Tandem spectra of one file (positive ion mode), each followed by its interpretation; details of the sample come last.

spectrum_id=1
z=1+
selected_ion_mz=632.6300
• m/z:614.6238 rel:6 ion:C42H80NO+
• m/z:613.6125 rel:2
• m/z:283.2831 rel:8
• m/z:282.2797 rel:22 ion:C18H36NO+
• m/z:266.2753 rel:5
• m/z:265.2723 rel:36
• m/z:264.2690 rel:100 ion:C18H34N+
• m/z:253.2727 rel:4
• m/z:252.2693 rel:13 ion:C17H34N+
ID: Probably Cer 42:1;O2, C42H83NO3, as [M+H-H2O]+. Eluted at 1467 s.

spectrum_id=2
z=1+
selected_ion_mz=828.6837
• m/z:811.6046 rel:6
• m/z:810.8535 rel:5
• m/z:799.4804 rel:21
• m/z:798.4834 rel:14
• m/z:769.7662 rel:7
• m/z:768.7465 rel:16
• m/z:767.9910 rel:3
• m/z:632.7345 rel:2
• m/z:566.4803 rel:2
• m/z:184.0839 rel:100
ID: The ion is C48H95NO7P+. A better scan would help confirm this. Some main peaks are unassigned, so the spectrum may be mixed. Eluted at 1448 s.

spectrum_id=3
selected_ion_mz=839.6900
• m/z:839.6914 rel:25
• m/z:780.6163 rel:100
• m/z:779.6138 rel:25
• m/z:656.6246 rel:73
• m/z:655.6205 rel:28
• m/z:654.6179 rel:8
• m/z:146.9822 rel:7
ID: Best ion formula, uncertain: C47H95N2NaO6P+. What was isolated is the M+2 isotope of that ion. Eluted at 1453 s.

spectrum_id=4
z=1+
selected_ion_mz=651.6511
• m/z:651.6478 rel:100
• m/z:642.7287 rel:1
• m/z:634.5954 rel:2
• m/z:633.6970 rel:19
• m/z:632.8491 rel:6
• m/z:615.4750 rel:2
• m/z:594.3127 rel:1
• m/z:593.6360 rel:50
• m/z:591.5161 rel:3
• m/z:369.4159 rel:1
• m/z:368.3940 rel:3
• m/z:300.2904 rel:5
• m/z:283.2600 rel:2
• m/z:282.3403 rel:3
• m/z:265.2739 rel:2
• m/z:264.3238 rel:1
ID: Reads as inorganic or metal-containing ion. Eluted at 1437 s.

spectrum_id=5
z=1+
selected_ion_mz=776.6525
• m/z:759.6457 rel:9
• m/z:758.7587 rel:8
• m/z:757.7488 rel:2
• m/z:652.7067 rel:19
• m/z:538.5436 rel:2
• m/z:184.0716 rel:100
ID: Best ion formula, uncertain: C44H91NO7P+. Eluted at 1432 s.

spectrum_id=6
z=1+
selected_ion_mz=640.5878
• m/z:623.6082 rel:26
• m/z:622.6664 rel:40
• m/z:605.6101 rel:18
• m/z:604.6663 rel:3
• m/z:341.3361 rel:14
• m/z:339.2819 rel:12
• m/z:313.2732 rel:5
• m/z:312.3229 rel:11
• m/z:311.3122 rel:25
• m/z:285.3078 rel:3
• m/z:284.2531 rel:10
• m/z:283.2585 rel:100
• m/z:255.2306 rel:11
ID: Best ion formula, uncertain: C39H78NO5+. Some main peaks are unassigned, so the spectrum may be mixed. Eluted at 1460 s.

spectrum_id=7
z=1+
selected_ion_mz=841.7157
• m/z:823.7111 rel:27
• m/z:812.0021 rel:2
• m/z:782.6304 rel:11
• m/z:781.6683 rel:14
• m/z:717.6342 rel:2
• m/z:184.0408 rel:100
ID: Best ion formula, uncertain: C49H98N2O6P+. A better scan would help confirm this. Eluted at 1448 s.

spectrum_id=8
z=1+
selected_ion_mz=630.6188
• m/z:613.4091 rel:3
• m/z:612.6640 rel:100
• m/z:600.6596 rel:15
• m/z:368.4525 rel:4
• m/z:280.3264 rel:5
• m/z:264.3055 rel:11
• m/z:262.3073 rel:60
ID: The ion is C42H80NO2+. A better scan would help confirm this. Some main peaks are unassigned, so the spectrum may be mixed. Eluted at 1475 s.

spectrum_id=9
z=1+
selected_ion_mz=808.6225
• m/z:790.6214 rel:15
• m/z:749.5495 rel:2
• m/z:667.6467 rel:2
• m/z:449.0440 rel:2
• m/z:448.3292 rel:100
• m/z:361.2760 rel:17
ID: The ion is C47H87NO7P+. A better scan would help confirm this. Eluted at 1446 s.

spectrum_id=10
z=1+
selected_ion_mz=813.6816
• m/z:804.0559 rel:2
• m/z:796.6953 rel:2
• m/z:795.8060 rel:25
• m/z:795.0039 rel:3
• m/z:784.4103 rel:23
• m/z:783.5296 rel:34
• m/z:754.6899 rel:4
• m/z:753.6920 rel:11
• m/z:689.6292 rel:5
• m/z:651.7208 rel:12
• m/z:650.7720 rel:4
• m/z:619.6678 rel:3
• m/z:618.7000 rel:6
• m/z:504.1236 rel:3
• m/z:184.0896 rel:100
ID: Best ion formula, uncertain: C47H94N2O6P+. A better scan would help confirm this. Eluted at 1429 s.

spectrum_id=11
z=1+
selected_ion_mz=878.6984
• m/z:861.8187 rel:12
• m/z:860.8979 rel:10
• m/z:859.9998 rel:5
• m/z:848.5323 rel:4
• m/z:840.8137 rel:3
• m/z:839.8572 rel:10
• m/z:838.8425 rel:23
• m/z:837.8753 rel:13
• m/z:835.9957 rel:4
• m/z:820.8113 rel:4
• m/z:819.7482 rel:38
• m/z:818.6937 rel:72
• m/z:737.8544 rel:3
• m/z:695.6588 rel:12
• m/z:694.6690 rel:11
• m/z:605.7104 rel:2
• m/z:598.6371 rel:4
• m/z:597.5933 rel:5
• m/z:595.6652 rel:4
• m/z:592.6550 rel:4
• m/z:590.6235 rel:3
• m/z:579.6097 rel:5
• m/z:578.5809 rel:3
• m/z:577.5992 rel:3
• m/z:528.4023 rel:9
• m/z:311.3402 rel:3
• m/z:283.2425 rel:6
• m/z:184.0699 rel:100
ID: Best ion formula, uncertain: C52H97NO7P+. Eluted at 1449 s.

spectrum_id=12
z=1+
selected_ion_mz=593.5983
• m/z:593.5999 rel:2 ion:C38H77N2O2+ precursor
• m/z:327.3376 rel:47 ion:C20H43N2O+
• m/z:310.3111 rel:100 ion:C20H40NO+
• m/z:309.3272 rel:27 ion:C20H41N2+
ID: Likely CCCCCCCCCCCCCCCCCC(=O)NCCNC(=O)CCCCCCCCCCCCCCCCC or a close isomer (C38H76N2O2, [M+H]+). Likely class: Fatty Acyls. Eluted at 1435 s.
Ranked candidates for C38H76N2O2 [M+H]+: CCCCCCCCCCCCCCCCCC(=O)NCCNC(=O)CCCCCCCCCCCCCCCCC (75%); none of these (25%)

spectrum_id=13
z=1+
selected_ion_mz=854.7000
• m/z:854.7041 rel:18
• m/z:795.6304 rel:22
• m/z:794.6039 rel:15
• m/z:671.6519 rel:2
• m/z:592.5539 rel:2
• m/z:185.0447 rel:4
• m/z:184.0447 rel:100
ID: Best ion formula, uncertain: C50H97NO7P+. A better scan would help confirm this. Eluted at 1441 s.

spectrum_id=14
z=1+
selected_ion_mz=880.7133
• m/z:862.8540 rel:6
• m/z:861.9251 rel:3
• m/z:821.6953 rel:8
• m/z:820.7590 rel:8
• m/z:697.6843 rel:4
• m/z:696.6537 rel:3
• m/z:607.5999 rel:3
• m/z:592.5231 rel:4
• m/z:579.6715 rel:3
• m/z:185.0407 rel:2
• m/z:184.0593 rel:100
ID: Best ion formula, uncertain: C52H99NO7P+. A better scan would help confirm this. Eluted at 1456 s.

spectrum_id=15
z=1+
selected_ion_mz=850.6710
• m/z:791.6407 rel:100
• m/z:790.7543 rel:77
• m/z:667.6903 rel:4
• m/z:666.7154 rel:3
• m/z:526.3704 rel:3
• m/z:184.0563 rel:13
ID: The ion is C50H93NO7P+. A better scan would help confirm this. Some main peaks are unassigned, so the spectrum may be mixed. Eluted at 1431 s.

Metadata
Instrument: LTQ Velos ETD
Study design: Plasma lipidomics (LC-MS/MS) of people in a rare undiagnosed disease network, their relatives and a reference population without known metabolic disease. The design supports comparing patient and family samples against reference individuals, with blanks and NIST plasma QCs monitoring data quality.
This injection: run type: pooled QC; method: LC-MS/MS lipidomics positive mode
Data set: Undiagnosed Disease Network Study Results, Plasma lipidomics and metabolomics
